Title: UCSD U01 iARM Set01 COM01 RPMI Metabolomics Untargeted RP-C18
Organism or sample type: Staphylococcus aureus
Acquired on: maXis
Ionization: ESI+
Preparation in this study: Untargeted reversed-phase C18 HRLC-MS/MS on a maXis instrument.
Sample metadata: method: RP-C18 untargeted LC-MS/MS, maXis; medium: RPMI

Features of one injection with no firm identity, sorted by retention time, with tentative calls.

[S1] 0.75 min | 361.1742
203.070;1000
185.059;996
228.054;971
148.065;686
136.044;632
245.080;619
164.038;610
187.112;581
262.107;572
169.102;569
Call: Tentative composition C14H25N4O7+.
Annotated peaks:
- 185.059 C12H9O2+
- 203.070 C12H11O3+
Chance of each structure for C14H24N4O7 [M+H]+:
- Val-Asn-Glu, CC(C)C(N)C(=O)NC(CC(N)=O)C(=O)NC(CCC(=O)O)C(=O)O, p=28%
- not listed, p=72%

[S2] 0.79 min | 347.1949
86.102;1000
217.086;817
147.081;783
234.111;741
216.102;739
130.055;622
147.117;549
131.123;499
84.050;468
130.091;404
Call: Ion C14H27N4O6+, likely [M+H]+ of C14H26N4O6; structure open.

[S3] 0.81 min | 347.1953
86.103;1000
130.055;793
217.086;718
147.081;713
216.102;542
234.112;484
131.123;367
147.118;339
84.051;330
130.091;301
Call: Ion C14H27N4O6+, likely [M+H]+ of C14H26N4O6; structure open. Some main peaks are unassigned, so the spectrum may be mixed.

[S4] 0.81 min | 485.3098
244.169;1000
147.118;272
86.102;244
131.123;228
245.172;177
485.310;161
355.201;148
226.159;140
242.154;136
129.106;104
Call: Ion C22H41N6O6+, likely [M+H]+ of C22H40N6O6; structure open.
Annotated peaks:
- 147.118 C11H15+
- 226.159 C16H20N+
- 242.154 C16H20NO+
- 244.169 C16H22NO+
- 485.310 C22H41N6O6+ (precursor)

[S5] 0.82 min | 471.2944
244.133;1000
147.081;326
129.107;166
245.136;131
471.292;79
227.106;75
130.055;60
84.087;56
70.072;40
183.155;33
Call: Ion C21H39N6O6+, likely [M+H]+ of C21H38N6O6; structure open.
Annotated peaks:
- 147.081 C10H11O+
- 244.133 C15H18NO2+
- 471.292 C21H39N6O6+ (precursor)
Chance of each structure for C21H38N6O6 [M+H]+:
- CC(C)C(NC(=O)C(N)CCCCN)C(=O)N1CCCC1C(=O)NC(CCC(N)=O)C(=O)O (in silico), p=18%
- not listed, p=82%

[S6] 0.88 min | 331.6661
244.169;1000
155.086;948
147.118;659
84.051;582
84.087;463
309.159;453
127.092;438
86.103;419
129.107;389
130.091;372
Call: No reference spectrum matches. Formula: undetermined.

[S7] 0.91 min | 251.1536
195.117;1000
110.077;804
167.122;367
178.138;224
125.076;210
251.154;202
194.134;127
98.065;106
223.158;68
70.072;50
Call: Tentative composition C12H19N4O2+. This scan alone may not settle the call. Some main peaks are unassigned, so the spectrum may be mixed.

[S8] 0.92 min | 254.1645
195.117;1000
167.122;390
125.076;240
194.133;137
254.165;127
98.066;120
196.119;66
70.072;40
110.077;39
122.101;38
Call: Tentative composition C11H20N5O2+. This scan alone may not settle the call. Some main peaks are unassigned, so the spectrum may be mixed.

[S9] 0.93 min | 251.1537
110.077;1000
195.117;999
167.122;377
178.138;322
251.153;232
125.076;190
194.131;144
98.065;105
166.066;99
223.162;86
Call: Tentative composition C12H19N4O2+. This scan alone may not settle the call. Some main peaks are unassigned, so the spectrum may be mixed.

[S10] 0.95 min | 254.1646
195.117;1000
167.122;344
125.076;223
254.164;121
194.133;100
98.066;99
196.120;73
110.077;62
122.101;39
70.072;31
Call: Tentative composition C11H20N5O2+. This scan alone may not settle the call. Some main peaks are unassigned, so the spectrum may be mixed.

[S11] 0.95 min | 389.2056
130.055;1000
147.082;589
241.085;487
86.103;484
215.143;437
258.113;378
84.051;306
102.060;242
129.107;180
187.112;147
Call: Ion C16H29N4O7+, likely [M+H]+ of C16H28N4O7; structure open.
Annotated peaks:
- 147.082 C10H11O+
- 187.112 C13H15O+
- 258.113 C15H16NO3+

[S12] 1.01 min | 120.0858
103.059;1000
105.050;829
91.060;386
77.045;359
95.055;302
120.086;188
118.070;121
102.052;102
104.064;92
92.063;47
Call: Tentative composition C5H14NS+. This spectrum alone may not be enough to confirm it. Some main peaks are unassigned, so the spectrum may be mixed.

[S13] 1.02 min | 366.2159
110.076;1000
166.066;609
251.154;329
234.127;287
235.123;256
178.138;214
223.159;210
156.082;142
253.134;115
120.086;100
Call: Tentative composition C17H28N5O4+. This spectrum alone may not be enough to confirm it.
Annotated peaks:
- 156.082 C11H10N+
- 166.066 C12H8N+
- 235.123 C16H15N2+
- 253.134 C16H17N2O+
Chance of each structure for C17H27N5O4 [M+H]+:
- CCC(C)C(NC(=O)C1CCCN1)C(=O)NC(Cc1cnc[nH]1)C(=O)O, p=11%
- CC(C)CC(NC(=O)C1CCCN1)C(=O)NC(Cc1cnc[nH]1)C(=O)O, p=5%
- not listed, p=84%

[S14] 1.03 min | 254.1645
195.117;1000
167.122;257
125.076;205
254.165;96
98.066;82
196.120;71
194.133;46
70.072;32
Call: Tentative composition C11H20N5O2+. This scan alone may not settle the call. Some main peaks are unassigned, so the spectrum may be mixed.

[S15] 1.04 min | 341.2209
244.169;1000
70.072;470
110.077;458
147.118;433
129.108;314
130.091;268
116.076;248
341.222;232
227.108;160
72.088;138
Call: Likely prolylprolyllysine, NCCCCC(NC(=O)C1CCCN1C(=O)C1CCCN1)C(=O)O or a close isomer (C16H28N4O4, [M+H]+). Some main peaks are unassigned, so the spectrum may be mixed.

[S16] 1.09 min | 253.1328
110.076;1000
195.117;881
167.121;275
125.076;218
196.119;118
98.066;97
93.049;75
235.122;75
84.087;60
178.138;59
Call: Tentative composition C11H17N4O3+. This spectrum alone may not be enough to confirm it. Some main peaks are unassigned, so the spectrum may be mixed.

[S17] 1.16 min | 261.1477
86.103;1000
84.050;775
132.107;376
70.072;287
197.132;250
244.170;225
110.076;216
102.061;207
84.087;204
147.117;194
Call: Tentative composition C11H21N2O5+. This spectrum alone may not be enough to confirm it. Some main peaks are unassigned, so the spectrum may be mixed.

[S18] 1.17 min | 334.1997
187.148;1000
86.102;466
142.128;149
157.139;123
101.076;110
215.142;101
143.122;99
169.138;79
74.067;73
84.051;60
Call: Ion C14H28N3O6+, likely [M+H]+ of C14H27N3O6; structure open. Some main peaks are unassigned, so the spectrum may be mixed.

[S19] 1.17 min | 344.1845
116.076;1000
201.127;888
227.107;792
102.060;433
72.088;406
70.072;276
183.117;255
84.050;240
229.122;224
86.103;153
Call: Tentative composition C15H26N3O6+. Some main peaks are unassigned, so the spectrum may be mixed.

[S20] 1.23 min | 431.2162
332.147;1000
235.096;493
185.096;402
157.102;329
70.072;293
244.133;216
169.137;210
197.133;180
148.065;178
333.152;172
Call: Ion C18H31N4O8+, likely [M+H]+ of C18H30N4O8; structure open.
Annotated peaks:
- 157.102 C12H13+
- 185.096 C13H13O+
- 197.133 C15H17+
- 244.133 C15H18NO2+
- 332.147 C13H22N3O7+ (loss of C5H9NO)
Chance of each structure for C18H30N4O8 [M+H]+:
- CC(C)C(N)C(=O)N1CCCC1C(=O)NC(CO)C(=O)NC(CCC(=O)O)C(=O)O (in silico), p=10%
- not listed, p=90%

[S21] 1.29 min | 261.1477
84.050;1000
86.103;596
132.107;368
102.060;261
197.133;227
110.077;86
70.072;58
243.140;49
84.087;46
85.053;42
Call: Tentative composition C11H21N2O5+. This spectrum alone may not be enough to confirm it. Some main peaks are unassigned, so the spectrum may be mixed.

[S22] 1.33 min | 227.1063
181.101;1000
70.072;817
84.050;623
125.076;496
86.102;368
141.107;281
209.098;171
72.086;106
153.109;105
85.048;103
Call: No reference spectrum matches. Formula: undetermined. Mass differences fit CH2O2 to 181.101.

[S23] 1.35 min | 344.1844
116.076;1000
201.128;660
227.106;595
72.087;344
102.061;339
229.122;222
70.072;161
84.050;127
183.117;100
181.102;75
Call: Tentative composition C15H26N3O6+. Some main peaks are unassigned, so the spectrum may be mixed.

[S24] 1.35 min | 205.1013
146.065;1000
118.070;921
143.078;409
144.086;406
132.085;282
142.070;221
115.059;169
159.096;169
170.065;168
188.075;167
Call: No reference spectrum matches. Tentative formulas, best first: C8H17N2O2S+, score 0.89. Top candidate: [M+H]+ of C8H16N2O2S. Assuming C8H17N2O2S+: peaks explained: 188.075 C8H14NO2S+, 170.065 C8H12NOS+, 159.096 C7H15N2S+, 146.065 C6H12NOS+, 144.086 C7H14NS+, 142.070 C7H12NS+, 132.085 C6H14NS+, 118.070 C5H12NS+, 115.059 C6H11S+. Mass differences fit NH3 to 188.075, H2O + NH3 to 170.065, CH2O2 to 159.096.

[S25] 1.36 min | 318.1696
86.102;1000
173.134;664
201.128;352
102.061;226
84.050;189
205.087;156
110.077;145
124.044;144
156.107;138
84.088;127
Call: Tentative composition C13H24N3O6+. This spectrum alone may not be enough to confirm it. Some main peaks are unassigned, so the spectrum may be mixed.

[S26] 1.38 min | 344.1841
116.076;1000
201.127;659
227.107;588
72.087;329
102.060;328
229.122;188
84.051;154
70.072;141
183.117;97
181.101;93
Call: Tentative composition C15H26N3O6+. Some main peaks are unassigned, so the spectrum may be mixed.

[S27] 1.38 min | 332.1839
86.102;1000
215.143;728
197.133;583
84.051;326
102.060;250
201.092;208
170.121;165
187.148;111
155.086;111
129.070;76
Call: Tentative composition C14H26N3O6+. This spectrum alone may not be enough to confirm it. Some main peaks are unassigned, so the spectrum may be mixed.

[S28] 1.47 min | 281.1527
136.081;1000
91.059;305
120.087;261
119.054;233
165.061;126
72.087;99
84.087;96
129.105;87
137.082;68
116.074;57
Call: Ion C14H21N2O4+, likely [M+H]+ of C14H20N2O4; structure open. Some main peaks are unassigned, so the spectrum may be mixed.

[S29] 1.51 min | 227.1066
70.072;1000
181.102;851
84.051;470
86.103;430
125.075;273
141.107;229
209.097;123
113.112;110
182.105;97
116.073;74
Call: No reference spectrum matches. Formula: undetermined. Mass differences fit H2O to 209.097, CH2O2 to 181.102, C3H2O3 to 141.107.

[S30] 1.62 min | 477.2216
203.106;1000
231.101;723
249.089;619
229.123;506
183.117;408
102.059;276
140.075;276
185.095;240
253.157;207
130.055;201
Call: Likely calcium adduct ion: CaC15H39N3O11+.

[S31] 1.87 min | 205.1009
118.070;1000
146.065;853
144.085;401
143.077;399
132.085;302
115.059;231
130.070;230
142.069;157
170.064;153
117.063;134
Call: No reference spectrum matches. Tentative formulas, best first: C8H17N2O2S+, score 0.90. Top candidate: [M+H]+ of C8H16N2O2S. Assuming C8H17N2O2S+: assigned ions: 170.064 C8H12NOS+, 146.065 C6H12NOS+, 144.085 C7H14NS+, 142.069 C7H12NS+, 132.085 C6H14NS+, 130.070 C6H12NS+, 118.070 C5H12NS+, 115.059 C6H11S+. Mass differences fit H2O + NH3 to 170.064, C2H5NO2 to 130.070.

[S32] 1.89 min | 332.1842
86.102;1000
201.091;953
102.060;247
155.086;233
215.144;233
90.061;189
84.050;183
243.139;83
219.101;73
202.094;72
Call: Tentative composition C14H26N3O6+. This spectrum alone may not be enough to confirm it. Some main peaks are unassigned, so the spectrum may be mixed.

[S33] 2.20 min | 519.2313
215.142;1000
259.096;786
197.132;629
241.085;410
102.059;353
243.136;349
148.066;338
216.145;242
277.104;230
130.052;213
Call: Ion C21H35N4O11+, likely [M+H]+ of C21H34N4O11; structure open. This scan alone may not settle the call.
Annotated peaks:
- 197.132 C15H17+
- 215.142 C15H19O+
- 277.104 C10H17N2O7+
Chance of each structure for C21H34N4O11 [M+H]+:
- CC(C)CC(NC(=O)C(N)CCC(=O)O)C(=O)NC(CCC(=O)O)C(=O)NC(CCC(=O)O)C(=O)O (in silico), p=13%
- not listed, p=87%

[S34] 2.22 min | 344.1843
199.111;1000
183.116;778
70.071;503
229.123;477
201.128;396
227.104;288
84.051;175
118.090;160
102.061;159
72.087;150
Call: Tentative composition C15H26N3O6+. This spectrum alone may not be enough to confirm it.
Annotated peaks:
- 183.116 C14H15+
- 199.111 C14H15O+
- 201.128 C14H17O+
- 227.104 C10H15N2O4+
Chance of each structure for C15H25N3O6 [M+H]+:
- Val-Glu-Pro, CC(C)C(N)C(=O)NC(CCC(=O)O)C(=O)N1CCCC1C(=O)O, p=45%
- Glu-Val-Pro, CC(C)C(NC(=O)C(N)CCC(=O)O)C(=O)N1CCCC1C(=O)O, p=5%
- not listed, p=50%
